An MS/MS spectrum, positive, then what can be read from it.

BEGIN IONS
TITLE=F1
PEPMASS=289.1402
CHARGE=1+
116.0708 42 C5H10NO2+
126.0552 23 C6H8NO2+
128.1072 100 C7H14NO+
132.1022 13 C6H14NO2+
144.1021 22 C7H14NO2+
175.1191 15
201.1237 17 C9H17N2O3+
207.1131 18 C11H15N2O2+
225.1237 32 C11H17N2O3+
289.1398 19 C12H21N2O6+ (precursor)
END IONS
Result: Best ion formula, uncertain: C12H21N2O6+. Class: Carboxylic acids and derivatives. RT 43 s.

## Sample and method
Sample origin: Rhodococcus sp. OK302
MS platform: Q Exactive
Method: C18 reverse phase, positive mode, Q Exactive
Medium: R2A
Strain: Rhodococcus sp. OK302
Extract: methanol-water (1:1)
Material: culture supernatant
Study: Populus trees 153 microbial isolates
